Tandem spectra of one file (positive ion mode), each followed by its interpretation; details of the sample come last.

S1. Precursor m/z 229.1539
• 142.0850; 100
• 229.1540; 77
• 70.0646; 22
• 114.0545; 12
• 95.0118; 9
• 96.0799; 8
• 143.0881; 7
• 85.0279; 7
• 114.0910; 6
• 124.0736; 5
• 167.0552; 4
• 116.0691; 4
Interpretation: Tentatively Tmap, CC(C(=O)N1CCCC1C(=O)[O-])[N+](C)(C)C (C11H21N2O3, [M]+). Eluted at 0.4 min.
Candidates, with the chance of each: Tmap, CC(C(=O)N1CCCC1C(=O)[O-])[N+](C)(C)C as [M]+ (0.67); C[N+](C)(C)CCC(=O)N1CCCC1C(=O)O as [M]+ (in silico) (0.03); something else (0.30)

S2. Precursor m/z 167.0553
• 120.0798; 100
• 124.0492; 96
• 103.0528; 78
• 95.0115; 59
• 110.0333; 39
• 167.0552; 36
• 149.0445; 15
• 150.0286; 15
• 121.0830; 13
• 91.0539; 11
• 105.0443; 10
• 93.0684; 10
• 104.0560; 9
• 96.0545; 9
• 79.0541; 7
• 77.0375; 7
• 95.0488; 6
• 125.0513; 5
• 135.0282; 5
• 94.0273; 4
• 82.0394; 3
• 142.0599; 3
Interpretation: Likely formula C6H6N4O2 ([M+H]+, ion C6H7N4O2+). Eluted at 0.4 min.
Candidates for C6H6N4O2 [M+H]+, with the chance of each: 3-Methylxanthine, Cn1c(=O)[nH]c(=O)c2[nH]cnc21 (0.17); 7-methylxanthine, Cn1cnc2nc(O)nc(O)c21 (0.09); 1-Methylxanthine, Cn1c(=O)[nH]c2nc[nH]c2c1=O (0.07); 2-methoxy-1,7-dihydropurin-6-one, COc1nc2nc[nH]c2c(=O)[nH]1 (0.03); something else (0.64)

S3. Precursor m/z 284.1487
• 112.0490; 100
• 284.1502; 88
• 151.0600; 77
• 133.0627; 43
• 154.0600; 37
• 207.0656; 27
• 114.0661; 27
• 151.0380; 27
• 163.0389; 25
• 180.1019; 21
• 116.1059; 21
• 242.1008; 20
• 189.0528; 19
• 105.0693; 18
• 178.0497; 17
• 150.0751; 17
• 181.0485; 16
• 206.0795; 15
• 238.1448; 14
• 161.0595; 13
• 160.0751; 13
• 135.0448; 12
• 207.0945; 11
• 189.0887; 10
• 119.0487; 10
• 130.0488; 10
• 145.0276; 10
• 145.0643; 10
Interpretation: Losses from the precursor: C3H6 to 242.1008. Small ions: 130.0488 C5H8NO3+, 112.0490 C4H6N3O+, 105.0693 C8H9+. Eluted at 0.5 min.

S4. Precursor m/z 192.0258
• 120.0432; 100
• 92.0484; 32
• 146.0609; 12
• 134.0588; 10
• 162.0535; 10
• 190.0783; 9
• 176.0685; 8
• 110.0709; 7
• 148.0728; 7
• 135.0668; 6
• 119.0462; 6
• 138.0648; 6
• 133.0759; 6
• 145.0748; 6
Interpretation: Small ions: 92.0484 C6H6N+. Eluted at 0.6 min.

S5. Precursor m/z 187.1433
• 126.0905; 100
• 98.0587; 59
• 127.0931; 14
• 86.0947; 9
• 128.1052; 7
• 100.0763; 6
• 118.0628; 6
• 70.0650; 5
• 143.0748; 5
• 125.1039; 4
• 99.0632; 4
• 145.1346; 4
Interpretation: Tentative composition C9H19N2O2+. The call may need more than this one scan. Eluted at 0.6 min.
Candidates for C9H18N2O2 [M+H]+, with the chance of each: N-(5-acetamidopentyl)acetamide, CC(=O)NCCCCCNC(C)=O (0.47); something else (0.53)

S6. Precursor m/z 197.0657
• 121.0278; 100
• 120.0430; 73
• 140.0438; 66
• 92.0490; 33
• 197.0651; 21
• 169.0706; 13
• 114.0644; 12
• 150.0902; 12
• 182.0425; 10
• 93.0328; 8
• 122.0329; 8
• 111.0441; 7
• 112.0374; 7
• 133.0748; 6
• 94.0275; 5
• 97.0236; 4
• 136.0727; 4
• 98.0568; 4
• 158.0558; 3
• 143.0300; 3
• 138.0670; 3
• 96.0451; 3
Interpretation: Ion formula C7H9N4O3+; adduct and structure open. Eluted at 0.6 min.

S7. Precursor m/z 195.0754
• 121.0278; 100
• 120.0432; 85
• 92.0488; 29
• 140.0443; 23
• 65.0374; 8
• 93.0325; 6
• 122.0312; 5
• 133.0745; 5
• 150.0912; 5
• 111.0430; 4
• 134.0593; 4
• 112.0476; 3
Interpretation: Likely 4-Aminohippuric acid, Nc1ccc(C(=O)NCC(=O)O)cc1 (C9H10N2O3, [M+H]+). Eluted at 0.7 min.
Candidates for C9H10N2O3 [M+H]+, with the chance of each: 4-Aminohippuric acid, Nc1ccc(C(=O)NCC(=O)O)cc1 (0.77); something else (0.23)

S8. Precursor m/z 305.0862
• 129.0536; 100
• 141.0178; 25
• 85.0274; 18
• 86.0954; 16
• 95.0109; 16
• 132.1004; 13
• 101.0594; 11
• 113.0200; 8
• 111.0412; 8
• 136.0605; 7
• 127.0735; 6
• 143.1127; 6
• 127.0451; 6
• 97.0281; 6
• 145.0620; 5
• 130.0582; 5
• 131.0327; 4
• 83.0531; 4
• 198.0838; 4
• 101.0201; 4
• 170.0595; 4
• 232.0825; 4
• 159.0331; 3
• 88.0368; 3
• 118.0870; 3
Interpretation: Losses from the precursor: C6H8O6 to 129.0536. Small ions: 86.0954 C5H12N+, 85.0274 C4H5O2+. Commonly read as 86.0954 (leucine or isoleucine immonium), though other structures fit. Eluted at 0.7 min.

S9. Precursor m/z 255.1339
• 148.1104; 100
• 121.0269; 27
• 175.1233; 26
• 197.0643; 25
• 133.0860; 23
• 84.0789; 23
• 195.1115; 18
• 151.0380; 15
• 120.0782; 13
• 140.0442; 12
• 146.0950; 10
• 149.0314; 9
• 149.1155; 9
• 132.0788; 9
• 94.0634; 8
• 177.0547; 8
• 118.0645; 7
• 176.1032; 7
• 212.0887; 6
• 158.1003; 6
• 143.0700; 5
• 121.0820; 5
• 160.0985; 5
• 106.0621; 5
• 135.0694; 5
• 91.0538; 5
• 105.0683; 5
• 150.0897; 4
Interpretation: Likely formula C12H18N2O4 ([M+H]+, ion C12H19N2O4+). Eluted at 0.8 min.
Candidates for C12H18N2O4 [M+H]+, with the chance of each: pyrraline, NC(CCCCn1c(C=O)ccc1CO)C(=O)O (0.30); something else (0.70)

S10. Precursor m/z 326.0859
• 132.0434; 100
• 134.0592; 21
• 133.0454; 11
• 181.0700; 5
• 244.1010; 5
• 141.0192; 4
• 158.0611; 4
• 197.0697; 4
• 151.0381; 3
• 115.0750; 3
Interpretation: Likely formula C14H15NO8 ([M+H]+, ion C14H16NO8+). Eluted at 0.8 min.
Candidates for C14H15NO8 [M+H]+, with the chance of each: O=C1Nc2ccccc2C1OC1OC(C(=O)O)C(O)C(O)C1O (in silico) (0.20); Dihyroxy-1H-indole glucuronide I, O=C(O)C1OC(Oc2cc3[nH]ccc3cc2O)C(O)C(O)C1O (0.04); something else (0.76)

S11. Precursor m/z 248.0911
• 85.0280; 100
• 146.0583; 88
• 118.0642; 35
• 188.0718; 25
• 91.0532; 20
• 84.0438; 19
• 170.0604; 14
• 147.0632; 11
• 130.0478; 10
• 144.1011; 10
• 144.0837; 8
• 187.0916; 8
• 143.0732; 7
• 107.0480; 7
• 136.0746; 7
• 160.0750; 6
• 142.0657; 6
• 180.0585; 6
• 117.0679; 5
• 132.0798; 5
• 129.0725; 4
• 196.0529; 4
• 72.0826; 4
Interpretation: Tentative composition C13H14NO4+. Eluted at 1.4 min.

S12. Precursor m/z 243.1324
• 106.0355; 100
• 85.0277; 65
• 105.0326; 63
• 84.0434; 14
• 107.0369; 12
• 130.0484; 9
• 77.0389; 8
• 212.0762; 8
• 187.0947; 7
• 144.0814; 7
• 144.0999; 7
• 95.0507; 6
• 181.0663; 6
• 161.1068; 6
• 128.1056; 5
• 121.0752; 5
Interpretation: Tentative composition C11H19N2O4+. Eluted at 1.4 min.

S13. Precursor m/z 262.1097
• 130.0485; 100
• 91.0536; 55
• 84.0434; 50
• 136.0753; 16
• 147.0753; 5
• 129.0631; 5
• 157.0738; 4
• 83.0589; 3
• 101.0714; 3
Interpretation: Candidate ion formulas, none certain: C11H20NO4S+ 0.48. Small ions: 130.0485 C5H8NO3+, 91.0536 C7H7+, 84.0434 C4H6NO+. Commonly read as 91.0536 (benzyl or tropylium), 84.0434 (glutamate or glutamine fragment), though other structures fit. Eluted at 1.8 min.

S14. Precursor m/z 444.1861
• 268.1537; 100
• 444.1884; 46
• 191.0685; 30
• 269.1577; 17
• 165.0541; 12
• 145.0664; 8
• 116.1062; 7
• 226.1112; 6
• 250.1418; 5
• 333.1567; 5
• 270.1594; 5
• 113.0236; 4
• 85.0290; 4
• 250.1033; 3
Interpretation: Tentatively CC(C)NCC(COc1ccc(CC(=O)O)cc1)OC1OC(C(=O)O)C(O)C(O)C1O or a related isomer (C20H29NO10, [M+H]+). Eluted at 2.1 min.
Candidates for C20H29NO10 [M+H]+, with the chance of each: CC(C)NCC(COc1ccc(CC(=O)O)cc1)OC1OC(C(=O)O)C(O)C(O)C1O (0.69); CC(C)NCC(O)COc1ccc(CC(=O)OC2OC(C(=O)O)C(O)C(O)C2O)cc1 (in silico) (0.03); something else (0.28)

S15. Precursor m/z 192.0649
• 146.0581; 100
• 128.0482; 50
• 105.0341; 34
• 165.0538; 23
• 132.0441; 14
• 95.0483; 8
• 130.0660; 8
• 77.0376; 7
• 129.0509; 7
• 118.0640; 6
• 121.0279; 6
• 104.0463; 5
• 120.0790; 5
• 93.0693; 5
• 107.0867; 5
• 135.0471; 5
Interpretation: Likely (2-oxo-2,3-dihydro-1H-indol-3-yl)acetic acid, O=C(O)CC1C(O)=Nc2ccccc21 (C10H9NO3, [M+H]+). Eluted at 2.5 min.
Candidates for C10H9NO3 [M+H]+, with the chance of each: (2-oxo-2,3-dihydro-1H-indol-3-yl)acetic acid, O=C(O)CC1C(O)=Nc2ccccc21 (0.83); something else (0.17)

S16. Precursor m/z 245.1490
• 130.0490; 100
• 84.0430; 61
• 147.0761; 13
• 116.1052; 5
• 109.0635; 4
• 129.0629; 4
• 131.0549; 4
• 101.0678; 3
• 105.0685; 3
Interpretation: Likely hexanoylglutamine, CCCCCC(=O)NC(CCC(N)=O)C(=O)O (C11H20N2O4, [M+H]+). Eluted at 2.5 min.
Candidates for C11H20N2O4 [M+H]+, with the chance of each: hexanoylglutamine, CCCCCC(=O)NC(CCC(N)=O)C(=O)O (0.77); something else (0.23)

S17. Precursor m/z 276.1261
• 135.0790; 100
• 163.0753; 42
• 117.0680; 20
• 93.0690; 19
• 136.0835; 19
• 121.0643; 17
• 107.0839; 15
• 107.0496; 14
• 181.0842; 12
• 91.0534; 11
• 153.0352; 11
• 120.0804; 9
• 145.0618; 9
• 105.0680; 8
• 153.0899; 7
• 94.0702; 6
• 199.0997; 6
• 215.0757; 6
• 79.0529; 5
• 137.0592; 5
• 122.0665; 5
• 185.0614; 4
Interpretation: Tentative composition C12H22NO4S+. Eluted at 2.7 min.

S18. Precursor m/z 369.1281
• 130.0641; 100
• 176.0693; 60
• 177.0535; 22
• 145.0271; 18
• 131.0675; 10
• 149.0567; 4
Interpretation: Likely formula C16H17NO8 ([M+NH4]+, ion C16H21N2O8+). Eluted at 2.7 min.
Candidates for C16H17NO8 [M+NH4]+, with the chance of each: Indolylacetylglucuronide, O=C(Cc1c[nH]c2ccccc12)OC1OC(C(=O)O)C(O)C(O)C1O (0.13); O=C(O)Cc1cn(C2OC(C(=O)O)C(O)C(O)C2O)c2ccccc12 (in silico) (0.04); something else (0.83)

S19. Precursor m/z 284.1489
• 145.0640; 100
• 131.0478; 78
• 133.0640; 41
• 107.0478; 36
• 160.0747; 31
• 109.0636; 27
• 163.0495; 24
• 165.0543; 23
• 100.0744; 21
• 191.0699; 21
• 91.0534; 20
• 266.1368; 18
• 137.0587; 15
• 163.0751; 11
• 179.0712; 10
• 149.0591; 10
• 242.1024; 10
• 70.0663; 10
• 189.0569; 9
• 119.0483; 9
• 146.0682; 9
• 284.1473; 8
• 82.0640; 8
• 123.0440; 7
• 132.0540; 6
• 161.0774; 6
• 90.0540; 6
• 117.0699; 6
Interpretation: Likely formula C14H21NO5 ([M+H]+, ion C14H22NO5+). Eluted at 2.8 min.
Candidates for C14H21NO5 [M+H]+, with the chance of each: CC(C)N(O)CC(O)COc1ccc(CC(=O)O)cc1 (in silico) (0.14); something else (0.86)

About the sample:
Sample origin: Homo sapiens
MS platform: maXis
Material: urine
Treatment: shipping simulation
Data set: Urine Storage Study 5.16.22
